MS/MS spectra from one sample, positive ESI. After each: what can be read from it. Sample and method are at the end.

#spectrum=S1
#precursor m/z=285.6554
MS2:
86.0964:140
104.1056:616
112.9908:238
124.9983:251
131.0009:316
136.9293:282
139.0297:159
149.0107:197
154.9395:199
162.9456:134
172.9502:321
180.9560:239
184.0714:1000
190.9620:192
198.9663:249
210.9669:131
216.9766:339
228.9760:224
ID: Reads as inorganic or metal-containing ion. This scan alone may not settle the call. It comes off at 385 s.

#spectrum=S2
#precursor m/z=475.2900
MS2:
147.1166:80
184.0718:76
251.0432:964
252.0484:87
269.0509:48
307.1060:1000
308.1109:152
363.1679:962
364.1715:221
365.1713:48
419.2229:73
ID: [M+H]+ of C28H43O4P; best candidate, uncertain: bis(2,4-ditert-butylphenyl) hydrogen phosphate, CC(C)(C)c1ccc(OP(=O)(O)Oc2ccc(C(C)(C)C)cc2C(C)(C)C)c(C(C)(C)C)c1. Class: Organic phosphoric acids and derivatives. It comes off at 470 s.
Assigned peaks: 363.1679 = C20H28O4P+; 307.1060 = C16H20O4P+; 251.0432 = C12H12O4P+; 147.1166 = C11H15+
Possible structures for C28H43O4P [M+H]+ (probability): bis(2,4-ditert-butylphenyl) hydrogen phosphate, CC(C)(C)c1ccc(OP(=O)(O)Oc2ccc(C(C)(C)C)cc2C(C)(C)C)c(C(C)(C)C)c1 (56%); not listed (44%)

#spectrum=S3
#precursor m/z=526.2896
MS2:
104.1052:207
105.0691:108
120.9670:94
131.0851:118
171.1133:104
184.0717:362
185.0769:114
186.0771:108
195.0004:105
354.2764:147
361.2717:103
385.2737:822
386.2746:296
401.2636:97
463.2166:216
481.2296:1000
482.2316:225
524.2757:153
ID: The ion is C27H45NO7P+. Class: Glycerophospholipids. This scan alone may not settle the call. It comes off at 373 s.
Assigned peaks: 481.2296 = C25H38O7P+ loss of C2H7N; 385.2737 = C25H37O3+; 361.2717 = C23H37O3+; 131.0851 = C10H11+; 120.9670 = C2H2O4P+; 105.0691 = C8H9+; 104.1052 = C5H14NO+

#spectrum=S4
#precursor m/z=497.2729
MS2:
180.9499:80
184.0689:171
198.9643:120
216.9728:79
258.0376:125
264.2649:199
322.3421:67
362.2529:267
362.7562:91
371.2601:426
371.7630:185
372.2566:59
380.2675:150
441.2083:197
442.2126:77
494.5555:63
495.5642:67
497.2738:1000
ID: Tentative composition C24H41N4O5S+. This scan alone may not settle the call. It comes off at 468 s.

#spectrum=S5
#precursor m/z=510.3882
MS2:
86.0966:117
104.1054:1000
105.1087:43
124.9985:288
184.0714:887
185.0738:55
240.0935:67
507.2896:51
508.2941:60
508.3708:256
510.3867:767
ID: Likely the lipid LPC O-18:0 (C26H56NO6P, [M+H]+). It comes off at 434 s.
Assigned peaks: 510.3867 = C26H57NO6P+ (precursor); 124.9985 = C2H6O4P+; 104.1054 = C5H14NO+; 86.0966 = C5H12N+

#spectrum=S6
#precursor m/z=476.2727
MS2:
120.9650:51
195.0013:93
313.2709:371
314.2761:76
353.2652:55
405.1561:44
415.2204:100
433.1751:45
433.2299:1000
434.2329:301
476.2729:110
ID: A weak lead: LPE 16:0, C21H44NO7P, [M+Na]+. It comes off at 382 s.
Assigned peaks: 476.2729 = C21H44NNaO7P+ (precursor); 433.2299 = C19H39NaO7P+ loss of C2H5N; 415.2204 = C19H37NaO6P+ loss of C2H7NO; 353.2652 = C19H38NaO4+; 313.2709 = C19H37O3+; 195.0013 = C3H9NaO6P+

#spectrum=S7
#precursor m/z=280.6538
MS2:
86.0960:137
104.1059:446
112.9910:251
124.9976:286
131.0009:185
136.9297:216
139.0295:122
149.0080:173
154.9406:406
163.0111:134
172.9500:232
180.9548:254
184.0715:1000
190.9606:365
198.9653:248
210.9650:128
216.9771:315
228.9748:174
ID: Reads as inorganic or metal-containing ion. This scan alone may not settle the call. It comes off at 397 s.

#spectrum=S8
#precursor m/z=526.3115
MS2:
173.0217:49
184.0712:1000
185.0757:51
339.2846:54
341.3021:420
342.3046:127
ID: Likely the lipid LPS 18:0 (C24H48NO9P, [M+H]+). It comes off at 411 s.
Assigned peaks: 341.3021 = C21H41O3+; 339.2846 = C21H39O3+

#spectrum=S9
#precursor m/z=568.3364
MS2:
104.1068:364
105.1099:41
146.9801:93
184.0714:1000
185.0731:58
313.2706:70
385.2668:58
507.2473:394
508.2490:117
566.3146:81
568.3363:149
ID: Likely the lipid LPC 22:6 (C30H50NO7P, [M+H]+). It comes off at 376 s.
Assigned peaks: 568.3363 = C30H51NO7P+ (precursor); 385.2668 = C18H42O6P+; 313.2706 = C19H37O3+; 104.1068 = C5H14NO+

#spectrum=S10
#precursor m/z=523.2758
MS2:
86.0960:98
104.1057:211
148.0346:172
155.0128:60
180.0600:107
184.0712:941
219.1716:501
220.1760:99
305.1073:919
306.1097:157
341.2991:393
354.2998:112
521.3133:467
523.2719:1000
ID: By mass alone: 104.1057 C5H14NO+, 86.0960 C5H12N+. Often a marker: 104.1057 (choline); isomers are possible. It comes off at 437 s.

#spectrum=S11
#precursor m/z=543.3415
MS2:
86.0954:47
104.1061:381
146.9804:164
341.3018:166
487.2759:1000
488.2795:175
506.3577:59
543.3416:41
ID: A weak lead: LPS 18:0, C24H48NO9P, [M+NH4]+. Another ion of the same compound would help confirm this. It comes off at 423 s.
Assigned peaks: 543.3416 = C24H52N2O9P+ (precursor); 487.2759 = C20H44N2O9P+ loss of C4H8; 341.3018 = C21H41O3+; 104.1061 = C5H14NO+; 86.0954 = C5H12N+

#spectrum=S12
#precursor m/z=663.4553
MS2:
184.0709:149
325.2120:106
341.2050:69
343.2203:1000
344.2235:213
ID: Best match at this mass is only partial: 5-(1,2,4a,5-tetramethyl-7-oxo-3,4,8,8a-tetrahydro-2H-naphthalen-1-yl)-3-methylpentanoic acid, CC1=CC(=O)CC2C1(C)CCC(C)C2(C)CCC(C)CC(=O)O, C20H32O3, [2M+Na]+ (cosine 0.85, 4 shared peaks). It comes off at 405 s.

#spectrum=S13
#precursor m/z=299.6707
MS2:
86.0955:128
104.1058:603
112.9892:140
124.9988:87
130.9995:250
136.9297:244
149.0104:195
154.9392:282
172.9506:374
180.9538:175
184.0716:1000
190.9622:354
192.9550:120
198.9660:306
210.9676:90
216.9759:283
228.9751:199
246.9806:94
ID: By mass alone: 86.0955 C5H12N+. It comes off at 421 s.

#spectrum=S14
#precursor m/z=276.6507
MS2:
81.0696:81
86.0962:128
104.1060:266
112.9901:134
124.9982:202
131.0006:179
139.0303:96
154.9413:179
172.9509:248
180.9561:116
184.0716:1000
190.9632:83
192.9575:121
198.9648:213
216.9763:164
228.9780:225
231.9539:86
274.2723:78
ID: Reads as inorganic or metal-containing ion. This scan alone may not settle the call. It comes off at 385 s.

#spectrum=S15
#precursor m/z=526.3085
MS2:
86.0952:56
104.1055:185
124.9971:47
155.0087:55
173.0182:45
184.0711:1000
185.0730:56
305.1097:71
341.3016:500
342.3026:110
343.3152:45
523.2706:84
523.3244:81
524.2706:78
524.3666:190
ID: A weak lead: LPS 18:0, C24H48NO9P, [M+H]+. It comes off at 434 s.
Assigned peaks: 341.3016 = C21H41O3+; 155.0087 = C3H8O5P+; 104.1055 = C5H14NO+; 86.0952 = C5H12N+

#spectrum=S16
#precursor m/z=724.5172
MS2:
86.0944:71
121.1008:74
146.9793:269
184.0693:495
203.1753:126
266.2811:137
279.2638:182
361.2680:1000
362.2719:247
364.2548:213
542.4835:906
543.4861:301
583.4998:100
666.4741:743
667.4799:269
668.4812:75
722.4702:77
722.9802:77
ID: Tentative composition C41H75NO7P+. This scan alone may not settle the call. It comes off at 489 s.

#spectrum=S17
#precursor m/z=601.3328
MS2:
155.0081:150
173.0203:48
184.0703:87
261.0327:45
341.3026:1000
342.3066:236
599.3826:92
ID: Likely the lipid LPI 18:0 (C27H53O12P, [M+H]+). It comes off at 413 s.
Assigned peaks: 341.3026 = C21H41O3+; 173.0203 = C3H10O6P+; 155.0081 = C3H8O5P+

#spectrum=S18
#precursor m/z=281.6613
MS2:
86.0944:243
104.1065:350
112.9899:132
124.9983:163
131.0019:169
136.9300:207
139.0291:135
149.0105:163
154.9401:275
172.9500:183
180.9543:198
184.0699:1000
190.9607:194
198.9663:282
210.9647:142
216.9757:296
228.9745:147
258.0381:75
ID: Reads as inorganic or metal-containing ion. This scan alone may not settle the call. It comes off at 424 s.

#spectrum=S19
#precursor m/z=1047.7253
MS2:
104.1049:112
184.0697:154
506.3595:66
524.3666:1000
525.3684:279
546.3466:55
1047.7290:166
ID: The ion is C52H109N2O14P2+. Some main peaks are unassigned, so the spectrum may be mixed. It comes off at 425 s.

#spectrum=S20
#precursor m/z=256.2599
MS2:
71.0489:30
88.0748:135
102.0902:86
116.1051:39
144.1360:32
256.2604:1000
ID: [M+H]+ of C16H33NO; a weak lead is Palmitamide, CCCCCCCCCCCCCCCC(N)=O or something close to it. Class: Fatty Acyls. It comes off at 463 s.
Assigned peaks: 256.2604 = C16H34NO+ (precursor); 144.1360 = C8H18NO+; 116.1051 = C6H14NO+; 102.0902 = C5H12NO+; 88.0748 = C4H10NO+; 71.0489 = C4H7O+
Possible structures for C16H33NO [M+H]+ (probability): Palmitamide, CCCCCCCCCCCCCCCC(N)=O (26%); N-ethyltetradecanamide, CCCCCCCCCCCCCC(=O)NCC (4%); not listed (70%)

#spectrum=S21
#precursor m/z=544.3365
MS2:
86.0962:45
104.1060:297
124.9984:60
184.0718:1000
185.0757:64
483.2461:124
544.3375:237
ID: Likely the lipid LPC 20:4 (C28H50NO7P, [M+H]+). It comes off at 374 s.
Assigned peaks: 544.3375 = C28H51NO7P+ (precursor); 124.9984 = C2H6O4P+; 104.1060 = C5H14NO+; 86.0962 = C5H12N+

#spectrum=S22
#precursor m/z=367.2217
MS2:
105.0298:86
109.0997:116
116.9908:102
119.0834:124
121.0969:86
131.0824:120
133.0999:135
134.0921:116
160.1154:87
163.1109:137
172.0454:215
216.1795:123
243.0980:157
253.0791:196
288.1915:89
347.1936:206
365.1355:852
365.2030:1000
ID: By mass alone: 133.0999 C10H13+. It comes off at 403 s.

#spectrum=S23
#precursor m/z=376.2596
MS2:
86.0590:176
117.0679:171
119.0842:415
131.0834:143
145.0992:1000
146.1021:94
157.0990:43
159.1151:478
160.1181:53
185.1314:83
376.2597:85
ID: Tentative composition C26H34NO+. It comes off at 448 s.
Assigned peaks: 376.2597 = C26H34NO+ (precursor); 185.1314 = C14H17+; 159.1151 = C12H15+; 157.0990 = C12H13+; 145.0992 = C11H13+; 131.0834 = C10H11+; 119.0842 = C9H11+; 117.0679 = C9H9+; 86.0590 = C4H8NO+

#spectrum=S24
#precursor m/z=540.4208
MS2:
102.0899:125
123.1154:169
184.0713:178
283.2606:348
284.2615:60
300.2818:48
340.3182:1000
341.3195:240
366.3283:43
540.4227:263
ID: Likely formula C31H57NO6 ([M+H]+, ion C31H58NO6+). Class: Fatty Acyls. This scan alone may not settle the call. It comes off at 438 s.
Assigned peaks: 540.4227 = C31H58NO6+ (precursor); 340.3182 = C21H42NO2+; 283.2606 = C18H35O2+; 123.1154 = C9H15+; 102.0899 = C5H12NO+
Possible structures for C31H57NO6 [M+H]+ (probability): CCCCCCCCCCCCCCCC(=O)OCCN1C(C)(C)CC(OC(=O)CCC(=O)O)CC1(C)C (in silico) (18%); not listed (82%)

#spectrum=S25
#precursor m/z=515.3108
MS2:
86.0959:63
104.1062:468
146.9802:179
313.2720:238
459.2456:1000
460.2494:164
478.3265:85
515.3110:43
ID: Precursor loses C4H8 to 459.2456. By mass alone: 104.1062 C5H14NO+, 86.0959 C5H12N+. Often a marker: 104.1062 (choline); isomers are possible. It comes off at 385 s.

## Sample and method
Sample origin: Mus musculus
Acquired on: impact
Preparation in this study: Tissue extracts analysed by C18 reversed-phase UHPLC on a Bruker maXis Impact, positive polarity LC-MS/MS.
Sample metadata: material: uterus; method: C18 RP-UHPLC positive maXis Impact
